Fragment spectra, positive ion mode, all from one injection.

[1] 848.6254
89.0598=999 C4H9O2+
133.0859=575 C6H13O3+
71.0859=378 C5H11+
57.0704=340 C4H9+
85.1013=242 C6H13+
87.0442=206 C4H7O2+
177.1122=165 C8H17O4+
117.0910=121 C6H13O2+
73.0651=101 C4H9O+
447.3475=56 C28H47O4+
Result: Ion formula probably C42H90NO15+. This scan alone may not settle the call. Observed at 288 s.
Candidates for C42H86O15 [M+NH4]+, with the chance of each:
- CCCCCCCCCCCCCCOCCOCCOCCOCCOCCOCCOCCOCCOCCOCCOCCOCCOCCOCCO, p=0.21
- other, p=0.79

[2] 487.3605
487.3613=999 C25H52NaO7+ (precursor)
59.0609=356
89.0597=251
189.1125=230 C9H17O4+
57.0704=211 C4H9+
121.0648=175 C8H9O+
95.0856=175 C7H11+
133.0861=170
71.0858=157 C5H11+
315.1794=157 C14H28NaO6+
Result: Ion formula probably C25H52NaO7+. Another ion of the same compound would help confirm this. Observed at 296 s.

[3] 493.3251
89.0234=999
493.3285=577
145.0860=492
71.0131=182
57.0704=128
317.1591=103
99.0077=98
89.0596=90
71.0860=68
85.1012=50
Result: Low-mass fragments fit 99.0077 C4H3O3+, 89.0596 C4H9O2+, 89.0234 C3H5O3+, 85.1012 C6H13+, 71.0860 C5H11+, 71.0131 C3H3O2+, 57.0704 C4H9+. No formula scored well. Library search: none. Observed at 306 s.

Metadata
Organism or sample type: Homo sapiens
MS platform: Q Exactive
Extract: ethanol-water (9:1)
Time: day 2
Material: oral cavity swab
Method: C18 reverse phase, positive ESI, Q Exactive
